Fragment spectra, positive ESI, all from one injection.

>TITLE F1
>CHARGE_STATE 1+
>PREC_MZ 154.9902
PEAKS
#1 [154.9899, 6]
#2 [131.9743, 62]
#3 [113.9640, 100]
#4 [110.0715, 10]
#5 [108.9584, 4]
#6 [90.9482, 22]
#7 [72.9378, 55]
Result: Likely inorganic or metal-containing ion. RT = 166 s

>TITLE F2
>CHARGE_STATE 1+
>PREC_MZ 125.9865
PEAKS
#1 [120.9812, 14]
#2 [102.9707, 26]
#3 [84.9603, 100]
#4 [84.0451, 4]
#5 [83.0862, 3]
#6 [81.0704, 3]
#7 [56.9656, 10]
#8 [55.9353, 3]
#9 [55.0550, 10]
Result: Probably not a sample metabolite as such: calcium adduct ion, CaC3H4NO2+. RT = 167 s

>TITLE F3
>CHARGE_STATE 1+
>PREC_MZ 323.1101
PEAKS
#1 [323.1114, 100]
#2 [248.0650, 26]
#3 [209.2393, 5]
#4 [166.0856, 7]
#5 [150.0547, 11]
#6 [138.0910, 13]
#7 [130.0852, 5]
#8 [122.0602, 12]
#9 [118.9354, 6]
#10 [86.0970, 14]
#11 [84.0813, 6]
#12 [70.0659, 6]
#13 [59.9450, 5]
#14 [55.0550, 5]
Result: Small ions: 150.0547 C8H8NO2+, 138.0910 C8H12NO+, 122.0602 C7H8NO+, 86.0970 C5H12N+, 84.0813 C5H10N+. Often a marker: 86.0970 (leucine or isoleucine immonium), 84.0813 (lysine or pipecolate immonium); isomers are possible. No confident formula. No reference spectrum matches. RT = 167 s

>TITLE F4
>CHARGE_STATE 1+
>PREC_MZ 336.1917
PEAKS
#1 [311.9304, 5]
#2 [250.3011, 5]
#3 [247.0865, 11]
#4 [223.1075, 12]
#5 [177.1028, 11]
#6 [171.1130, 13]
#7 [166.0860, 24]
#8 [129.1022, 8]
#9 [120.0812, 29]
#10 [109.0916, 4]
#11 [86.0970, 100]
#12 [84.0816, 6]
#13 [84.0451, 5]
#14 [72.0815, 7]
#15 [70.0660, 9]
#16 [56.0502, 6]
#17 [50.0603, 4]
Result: Tentatively Ile-Gly-Phe, CCC(C)C(N)C(=O)NCC(=O)NC(Cc1ccccc1)C(=O)O or a related isomer (C17H25N3O4, [M+H]+). RT = 169 s.
Candidates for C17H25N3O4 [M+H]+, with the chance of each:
  Ile-Gly-Phe, CCC(C)C(N)C(=O)NCC(=O)NC(Cc1ccccc1)C(=O)O 0.58
  Leu-Gly-Phe, CC(C)CC(N)C(=O)NCC(=O)NC(Cc1ccccc1)C(=O)O 0.15
  something else 0.27
Annotated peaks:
  56.0502 C3H6N+
  70.0660 C4H8N+
  72.0815 C4H10N+
  84.0451 C4H6NO+
  84.0816 C5H10N+
  86.0970 C5H12N+
  120.0812 C8H10N+
  129.1022 C6H13N2O+
  166.0860 C9H12NO2+
  171.1130 C8H15N2O2+
  177.1028 C10H13N2O+
  223.1075 C11H15N2O3+

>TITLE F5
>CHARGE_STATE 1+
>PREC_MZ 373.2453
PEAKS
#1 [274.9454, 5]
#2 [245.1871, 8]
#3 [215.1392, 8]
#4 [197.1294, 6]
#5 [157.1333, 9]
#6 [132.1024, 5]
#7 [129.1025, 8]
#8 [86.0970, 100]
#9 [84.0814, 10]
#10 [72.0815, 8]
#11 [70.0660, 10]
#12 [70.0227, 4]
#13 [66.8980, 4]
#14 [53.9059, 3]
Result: Likely formula C17H32N4O5 ([M+H]+, ion C17H33N4O5+). RT = 169 s.
Annotated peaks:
  70.0660 C4H8N+
  72.0815 C4H10N+
  84.0814 C5H10N+
  86.0970 C5H12N+
  129.1025 C6H13N2O+
  132.1024 C6H14NO2+
  157.1333 C8H17N2O+
  197.1294 C10H17N2O2+
  215.1392 C10H19N2O3+
  245.1871 C12H25N2O3+

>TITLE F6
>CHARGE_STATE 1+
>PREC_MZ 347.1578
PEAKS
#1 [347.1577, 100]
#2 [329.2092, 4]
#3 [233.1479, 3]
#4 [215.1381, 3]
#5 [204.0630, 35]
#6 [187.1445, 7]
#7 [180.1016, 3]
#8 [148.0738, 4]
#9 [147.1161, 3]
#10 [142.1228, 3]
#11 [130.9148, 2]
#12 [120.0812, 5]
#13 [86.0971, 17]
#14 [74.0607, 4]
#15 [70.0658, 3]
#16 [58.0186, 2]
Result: Ion formula probably C16H24N2NaO5+. This ion alone may not settle the call. RT = 170 s.
Annotated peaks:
  70.0658 C4H8N+
  74.0607 C3H8NO+
  86.0971 C5H12N+
  120.0812 C8H10N+
  142.1228 C8H16NO+
  147.1161 C11H15+
  148.0738 C7H11NNaO+
  180.1016 C10H14NO2+
  187.1445 C9H19N2O2+
  204.0630 C9H11NNaO3+
  347.1577 precursor

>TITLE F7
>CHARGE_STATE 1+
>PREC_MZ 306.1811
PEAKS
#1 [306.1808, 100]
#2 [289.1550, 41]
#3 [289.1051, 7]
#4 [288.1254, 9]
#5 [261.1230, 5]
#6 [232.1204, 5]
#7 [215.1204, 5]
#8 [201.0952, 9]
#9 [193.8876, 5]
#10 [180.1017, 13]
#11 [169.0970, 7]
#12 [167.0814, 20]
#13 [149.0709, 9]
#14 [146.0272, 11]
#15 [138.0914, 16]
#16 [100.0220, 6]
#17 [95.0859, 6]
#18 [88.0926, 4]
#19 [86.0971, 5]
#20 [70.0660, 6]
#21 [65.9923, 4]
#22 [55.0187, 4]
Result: Ion formula probably C16H24N3O3+. RT = 172 s.
Annotated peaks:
  55.0187 C3H3O+
  70.0660 C4H8N+
  86.0971 C5H12N+
  95.0859 C7H11+
  138.0914 C8H12NO+
  149.0709 C8H9N2O+
  167.0814 C8H11N2O2+
  169.0970 C8H13N2O2+
  180.1017 C10H14NO2+
  232.1204 C13H16N2O2+•
  261.1230 C14H17N2O3+
  289.1550 C16H21N2O3+
  306.1808 precursor

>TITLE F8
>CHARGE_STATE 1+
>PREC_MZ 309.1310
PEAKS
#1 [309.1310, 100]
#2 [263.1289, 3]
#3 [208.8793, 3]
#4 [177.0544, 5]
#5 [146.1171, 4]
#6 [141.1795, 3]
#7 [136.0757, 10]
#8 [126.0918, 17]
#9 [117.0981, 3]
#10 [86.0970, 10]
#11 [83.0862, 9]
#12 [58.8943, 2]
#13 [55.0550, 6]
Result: Small ions: 136.0757 C8H10NO+, 126.0918 C7H12NO+, 86.0970 C5H12N+. Often a marker: 136.0757 (tyrosine immonium), 86.0970 (leucine or isoleucine immonium); isomers are possible. No confident formula. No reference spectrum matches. RT = 174 s

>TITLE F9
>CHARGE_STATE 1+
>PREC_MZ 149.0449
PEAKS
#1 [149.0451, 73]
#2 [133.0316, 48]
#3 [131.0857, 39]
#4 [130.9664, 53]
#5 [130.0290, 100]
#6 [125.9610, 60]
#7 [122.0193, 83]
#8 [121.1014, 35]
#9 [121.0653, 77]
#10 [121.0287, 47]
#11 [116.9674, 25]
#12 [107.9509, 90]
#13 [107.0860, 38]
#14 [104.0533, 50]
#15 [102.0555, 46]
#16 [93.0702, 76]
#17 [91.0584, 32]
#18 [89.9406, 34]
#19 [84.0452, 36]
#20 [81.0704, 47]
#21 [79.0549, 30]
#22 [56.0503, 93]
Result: No confident formula. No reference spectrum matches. RT = 175 s

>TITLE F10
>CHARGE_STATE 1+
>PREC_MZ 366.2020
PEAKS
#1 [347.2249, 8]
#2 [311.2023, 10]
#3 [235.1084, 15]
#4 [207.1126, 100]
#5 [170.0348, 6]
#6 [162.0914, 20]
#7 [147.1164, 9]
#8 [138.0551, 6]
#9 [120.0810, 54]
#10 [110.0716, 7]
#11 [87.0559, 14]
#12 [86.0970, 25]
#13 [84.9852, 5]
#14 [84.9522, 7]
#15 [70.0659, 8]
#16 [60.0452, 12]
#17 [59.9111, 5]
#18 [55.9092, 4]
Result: Likely formula C18H27N3O5 ([M+H]+, ion C18H28N3O5+). RT = 177 s.
Candidates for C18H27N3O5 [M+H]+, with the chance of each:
  Ser-Phe-Leu, CC(C)CC(NC(=O)C(Cc1ccccc1)NC(=O)C(N)CO)C(=O)O 0.20
  Ser-Phe-Ile, CCC(C)C(NC(=O)C(Cc1ccccc1)NC(=O)C(N)CO)C(=O)O 0.14
  something else 0.66
Annotated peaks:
  60.0452 C2H6NO+
  70.0659 C4H8N+
  86.0970 C5H12N+
  87.0559 C3H7N2O+
  110.0716 C5H8N3+
  120.0810 C8H10N+
  138.0551 C7H8NO2+
  147.1164 C11H15+
  162.0914 C10H12NO+
  207.1126 C11H15N2O2+
  235.1084 C12H15N2O3+

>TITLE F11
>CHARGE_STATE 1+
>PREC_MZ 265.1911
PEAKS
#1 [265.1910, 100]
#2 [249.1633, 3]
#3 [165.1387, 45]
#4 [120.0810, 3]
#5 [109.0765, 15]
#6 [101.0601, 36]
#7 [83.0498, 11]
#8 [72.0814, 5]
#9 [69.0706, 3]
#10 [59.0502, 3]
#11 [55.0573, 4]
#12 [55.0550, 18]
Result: Ion formula probably C15H25N2O2+. RT = 178 s.
Annotated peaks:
  55.0550 C4H7+
  59.0502 C3H7O+
  69.0706 C5H9+
  72.0814 C4H10N+
  83.0498 C5H7O+
  101.0601 C5H9O2+
  109.0765 C6H9N2+
  120.0810 C8H10N+
  165.1387 C10H17N2+
  265.1910 precursor

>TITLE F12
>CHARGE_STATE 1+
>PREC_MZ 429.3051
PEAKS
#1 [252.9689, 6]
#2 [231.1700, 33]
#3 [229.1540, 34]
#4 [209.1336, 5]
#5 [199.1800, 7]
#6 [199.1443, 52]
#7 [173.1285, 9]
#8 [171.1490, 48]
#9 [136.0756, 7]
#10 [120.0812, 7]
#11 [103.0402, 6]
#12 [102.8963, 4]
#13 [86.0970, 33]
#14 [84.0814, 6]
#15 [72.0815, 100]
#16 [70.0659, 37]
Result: Ion formula probably C21H41N4O5+. This scan alone may not settle the call. RT = 178 s.
Annotated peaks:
  70.0659 C4H8N+
  72.0815 C4H10N+
  84.0814 C5H10N+
  86.0970 C5H12N+
  120.0812 C8H10N+
  136.0756 C8H10NO+
  171.1490 C9H19N2O+
  173.1285 C8H17N2O2+
  199.1443 C10H19N2O2+
  199.1800 C11H23N2O+
  209.1336 C16H17+
  229.1540 C11H21N2O3+
  231.1700 C11H23N2O3+

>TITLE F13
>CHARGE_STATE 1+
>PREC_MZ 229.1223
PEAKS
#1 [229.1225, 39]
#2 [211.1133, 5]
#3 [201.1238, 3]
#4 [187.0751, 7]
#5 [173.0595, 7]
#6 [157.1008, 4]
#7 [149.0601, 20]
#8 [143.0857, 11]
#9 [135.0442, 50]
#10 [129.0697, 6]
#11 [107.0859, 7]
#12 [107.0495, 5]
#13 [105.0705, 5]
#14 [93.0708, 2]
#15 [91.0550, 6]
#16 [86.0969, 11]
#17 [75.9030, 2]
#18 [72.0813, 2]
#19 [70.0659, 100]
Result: Small ions: 143.0857 C11H11+, 129.0697 C10H9+, 107.0859 C8H11+, 107.0495 C7H7O+, 105.0705 C8H9+, 86.0969 C5H12N+. No confident formula. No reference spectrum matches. RT = 180 s

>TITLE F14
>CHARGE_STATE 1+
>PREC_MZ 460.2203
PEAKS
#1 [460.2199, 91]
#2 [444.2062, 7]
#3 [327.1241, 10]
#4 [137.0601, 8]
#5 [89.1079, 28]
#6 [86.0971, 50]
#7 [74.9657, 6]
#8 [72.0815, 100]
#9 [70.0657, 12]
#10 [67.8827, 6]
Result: Likely formula C25H31N3O4 ([M+Na]+, ion C25H31N3NaO4+). This scan alone may not settle the call. RT = 181 s.
Candidates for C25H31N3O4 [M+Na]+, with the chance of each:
  Dicoumaroyl Spermidine, O=C(C=Cc1ccc(O)cc1)NCCCCNCCCNC(=O)C=Cc1ccc(O)cc1 0.10
  O=C1CC(c2ccc(O)cc2)NCCCN(C(=O)C=Cc2ccc(O)cc2)CCCCN1 0.09
  Lunarine, O=C1CCC23C=CC(=O)NCCCCNCCCNC(=O)C=Cc4ccc(c2c4)OC3C1 0.06
  something else 0.75
Annotated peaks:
  70.0657 C4H8N+
  72.0815 C4H10N+
  86.0971 C5H12N+
  89.1079 C4H13N2+
  137.0601 C8H9O2+
  460.2199 precursor

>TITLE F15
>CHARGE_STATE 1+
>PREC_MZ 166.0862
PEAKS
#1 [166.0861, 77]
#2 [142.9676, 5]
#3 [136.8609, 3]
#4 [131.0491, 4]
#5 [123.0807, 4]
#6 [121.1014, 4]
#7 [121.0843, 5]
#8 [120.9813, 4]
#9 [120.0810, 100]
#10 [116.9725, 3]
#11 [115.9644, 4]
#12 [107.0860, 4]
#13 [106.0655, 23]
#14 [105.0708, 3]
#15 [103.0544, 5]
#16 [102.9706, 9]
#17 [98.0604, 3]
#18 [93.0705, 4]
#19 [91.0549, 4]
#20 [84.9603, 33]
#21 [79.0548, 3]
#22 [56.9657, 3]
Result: Likely Phenylalanine, NC(Cc1ccccc1)C(=O)O (C9H11NO2, [M+H]+). RT = 181 s.
Candidates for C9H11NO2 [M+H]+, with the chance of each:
  Phenylalanine, NC(Cc1ccccc1)C(=O)O 0.81
  something else 0.19
Annotated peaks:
  91.0549 C7H7+ benzyl/tropylium
  103.0544 C8H7+
  106.0655 C7H8N+
  107.0860 C8H11+
  120.0810 C8H10N+ phenylalanine immonium
  123.0807 C8H11O+
  166.0861 precursor

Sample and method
Source: Rattus norvegicus
Mass spectrometer: Q Exactive
Extract: methanol-water methanol-water (1:1)
Latitude and longitude as deposited: 42.06 N, 87.67 W
Material: feces
Strain: Sprague Dawley
Time: time point 4
Treatment: control diet
Method: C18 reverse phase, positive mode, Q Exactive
Sleep: sleep deprivation
Data set: ONR Primary - Stool and Plasma
